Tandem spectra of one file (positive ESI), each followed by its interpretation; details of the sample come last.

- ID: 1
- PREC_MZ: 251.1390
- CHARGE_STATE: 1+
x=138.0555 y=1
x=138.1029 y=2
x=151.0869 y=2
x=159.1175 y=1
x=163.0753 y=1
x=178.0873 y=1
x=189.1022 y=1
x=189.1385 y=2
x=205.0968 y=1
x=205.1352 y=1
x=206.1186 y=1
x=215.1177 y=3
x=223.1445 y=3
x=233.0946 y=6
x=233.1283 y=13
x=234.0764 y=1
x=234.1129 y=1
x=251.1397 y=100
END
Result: By mass alone: 151.0869 C8H11N2O+, 138.0555 C7H8NO2+. No formula scored well. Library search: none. RT 2.2 min.

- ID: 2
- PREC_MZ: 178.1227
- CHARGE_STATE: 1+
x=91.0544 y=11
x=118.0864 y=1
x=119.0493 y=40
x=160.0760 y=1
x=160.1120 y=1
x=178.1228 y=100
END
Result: By mass alone: 91.0544 C7H7+. No formula scored well. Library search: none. RT 2.3 min.

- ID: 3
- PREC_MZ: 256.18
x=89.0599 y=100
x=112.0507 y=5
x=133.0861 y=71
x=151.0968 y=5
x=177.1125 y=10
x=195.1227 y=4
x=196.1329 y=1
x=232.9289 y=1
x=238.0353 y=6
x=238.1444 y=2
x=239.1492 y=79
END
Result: No formula scored well. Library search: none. RT 2.3 min.

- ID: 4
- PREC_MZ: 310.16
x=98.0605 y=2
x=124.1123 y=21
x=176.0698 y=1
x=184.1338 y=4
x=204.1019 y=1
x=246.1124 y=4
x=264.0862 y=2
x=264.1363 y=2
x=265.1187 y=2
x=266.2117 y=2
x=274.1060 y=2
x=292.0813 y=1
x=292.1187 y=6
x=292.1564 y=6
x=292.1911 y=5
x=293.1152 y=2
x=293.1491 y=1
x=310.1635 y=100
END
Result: By mass alone: 124.1123 C8H14N+, 98.0605 C5H8NO+. No formula scored well. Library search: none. RT 2.4 min.

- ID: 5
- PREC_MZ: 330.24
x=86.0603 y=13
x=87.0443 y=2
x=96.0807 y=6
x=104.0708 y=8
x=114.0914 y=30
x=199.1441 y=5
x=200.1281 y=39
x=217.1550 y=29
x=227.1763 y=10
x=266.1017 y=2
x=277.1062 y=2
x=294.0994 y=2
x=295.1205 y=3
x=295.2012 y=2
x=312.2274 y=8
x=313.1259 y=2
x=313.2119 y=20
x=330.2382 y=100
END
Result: By mass alone: 114.0914 C6H12NO+, 104.0708 C4H10NO2+, 96.0807 C6H10N+, 86.0603 C4H8NO+. No formula scored well. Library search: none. RT 2.5 min.

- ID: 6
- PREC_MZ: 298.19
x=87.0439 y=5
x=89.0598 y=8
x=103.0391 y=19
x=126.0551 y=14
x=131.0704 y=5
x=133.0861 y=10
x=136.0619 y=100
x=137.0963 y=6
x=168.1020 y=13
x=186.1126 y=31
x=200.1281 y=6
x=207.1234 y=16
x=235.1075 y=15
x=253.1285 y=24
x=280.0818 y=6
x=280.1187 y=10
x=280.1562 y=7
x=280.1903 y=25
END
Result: By mass alone: 137.0963 C9H13O+, 133.0861 C6H13O3+, 89.0598 C4H9O2+. No formula scored well. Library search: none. RT 2.5 min.

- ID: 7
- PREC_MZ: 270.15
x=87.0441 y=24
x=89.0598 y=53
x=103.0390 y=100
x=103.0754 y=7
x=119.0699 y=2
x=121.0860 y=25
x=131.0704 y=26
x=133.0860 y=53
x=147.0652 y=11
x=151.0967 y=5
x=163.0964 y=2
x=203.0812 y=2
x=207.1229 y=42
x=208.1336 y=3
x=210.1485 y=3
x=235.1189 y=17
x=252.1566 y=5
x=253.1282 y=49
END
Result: By mass alone: 151.0967 C6H15O4+, 133.0860 C6H13O3+, 121.0860 C5H13O3+, 103.0754 C5H11O2+, 89.0598 C4H9O2+, 87.0441 C4H7O2+. No formula scored well. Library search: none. RT 2.6 min.

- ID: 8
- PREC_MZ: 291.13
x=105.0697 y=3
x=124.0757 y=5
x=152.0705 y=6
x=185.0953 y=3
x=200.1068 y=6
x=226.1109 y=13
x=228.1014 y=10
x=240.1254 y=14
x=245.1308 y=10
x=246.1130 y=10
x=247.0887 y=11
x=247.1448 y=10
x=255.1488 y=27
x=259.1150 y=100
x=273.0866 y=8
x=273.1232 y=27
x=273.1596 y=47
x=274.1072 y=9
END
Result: By mass alone: 152.0705 C8H10NO2+, 124.0757 C7H10NO+. No formula scored well. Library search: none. RT 2.7 min.

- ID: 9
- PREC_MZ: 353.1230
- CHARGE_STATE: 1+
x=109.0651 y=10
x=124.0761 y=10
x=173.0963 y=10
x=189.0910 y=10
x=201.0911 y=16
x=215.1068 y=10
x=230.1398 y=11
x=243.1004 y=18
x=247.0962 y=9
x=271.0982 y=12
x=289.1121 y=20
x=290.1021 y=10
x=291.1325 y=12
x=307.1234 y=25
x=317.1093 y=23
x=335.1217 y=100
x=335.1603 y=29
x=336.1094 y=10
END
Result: By mass alone: 124.0761 C7H10NO+, 109.0651 C7H9O+. No formula scored well. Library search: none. RT 2.7 min.

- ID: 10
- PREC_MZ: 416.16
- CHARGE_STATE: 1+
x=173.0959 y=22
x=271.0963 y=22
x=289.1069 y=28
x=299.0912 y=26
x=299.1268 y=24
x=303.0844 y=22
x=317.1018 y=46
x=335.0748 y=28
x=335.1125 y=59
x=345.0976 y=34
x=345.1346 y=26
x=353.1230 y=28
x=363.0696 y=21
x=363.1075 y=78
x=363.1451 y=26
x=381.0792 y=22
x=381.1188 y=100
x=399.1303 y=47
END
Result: No formula scored well. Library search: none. RT 2.7 min.

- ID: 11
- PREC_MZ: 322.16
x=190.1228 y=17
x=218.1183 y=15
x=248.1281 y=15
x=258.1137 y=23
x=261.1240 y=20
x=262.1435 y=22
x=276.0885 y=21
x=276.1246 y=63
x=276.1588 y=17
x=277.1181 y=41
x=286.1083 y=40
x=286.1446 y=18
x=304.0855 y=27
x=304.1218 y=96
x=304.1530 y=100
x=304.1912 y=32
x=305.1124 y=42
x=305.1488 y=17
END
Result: Likely calcium adduct ion: CaC12H30N2O3S+. (p = 0.58). RT 2.8 min.

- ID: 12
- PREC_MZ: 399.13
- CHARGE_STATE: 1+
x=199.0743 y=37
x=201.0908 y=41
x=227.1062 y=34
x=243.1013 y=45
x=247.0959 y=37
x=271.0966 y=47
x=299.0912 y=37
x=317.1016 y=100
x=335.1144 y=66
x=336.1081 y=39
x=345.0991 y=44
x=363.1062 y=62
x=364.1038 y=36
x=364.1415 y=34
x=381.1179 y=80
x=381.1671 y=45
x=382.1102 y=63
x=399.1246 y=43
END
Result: No formula scored well. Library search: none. RT 2.9 min.

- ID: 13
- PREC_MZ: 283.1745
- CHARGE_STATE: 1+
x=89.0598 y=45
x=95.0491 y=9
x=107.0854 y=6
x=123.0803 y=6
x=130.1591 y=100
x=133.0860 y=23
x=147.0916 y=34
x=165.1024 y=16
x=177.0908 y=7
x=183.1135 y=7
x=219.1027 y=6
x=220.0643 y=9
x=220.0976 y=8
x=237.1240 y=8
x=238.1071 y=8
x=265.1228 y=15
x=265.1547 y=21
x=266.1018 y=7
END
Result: By mass alone: 147.0916 C9H11N2+, 133.0860 C6H13O3+, 130.1591 C8H20N+, 95.0491 C6H7O+, 89.0598 C4H9O2+. No formula scored well. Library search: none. RT 3.0 min.

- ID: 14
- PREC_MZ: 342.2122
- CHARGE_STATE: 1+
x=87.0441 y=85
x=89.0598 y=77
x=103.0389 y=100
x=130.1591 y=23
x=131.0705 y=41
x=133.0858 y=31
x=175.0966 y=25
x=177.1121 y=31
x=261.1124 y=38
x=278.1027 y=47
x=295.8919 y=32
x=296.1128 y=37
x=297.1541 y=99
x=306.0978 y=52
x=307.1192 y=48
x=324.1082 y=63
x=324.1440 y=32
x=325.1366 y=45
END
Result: By mass alone: 133.0858 C6H13O3+, 131.0705 C6H11O3+, 130.1591 C8H20N+, 103.0389 C4H7O3+, 89.0598 C4H9O2+, 87.0441 C4H7O2+. No formula scored well. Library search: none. RT 3.1 min.

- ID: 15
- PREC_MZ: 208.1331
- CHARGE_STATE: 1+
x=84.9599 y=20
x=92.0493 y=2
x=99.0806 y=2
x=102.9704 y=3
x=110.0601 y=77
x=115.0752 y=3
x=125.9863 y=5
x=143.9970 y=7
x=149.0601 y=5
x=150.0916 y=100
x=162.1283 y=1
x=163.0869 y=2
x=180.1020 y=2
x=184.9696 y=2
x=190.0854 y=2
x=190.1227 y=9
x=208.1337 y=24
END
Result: By mass alone: 150.0916 C9H12NO+, 110.0601 C6H8NO+. No formula scored well. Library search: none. RT 3.2 min.

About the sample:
Source given for the study: environmental samples
Instrument: Q Exactive
Study design: Non-targeted LC-MS/MS of dissolved organic matter extracted from coral reef seawater collected during a cruise across several reef sites. The design compares reef water samples from different sites, with system blanks as controls.
Extract: PPL solid phase extraction
Setting: coral reef
Material: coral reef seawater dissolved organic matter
Project: Coral Reef DOM - HRAMP
MassIVE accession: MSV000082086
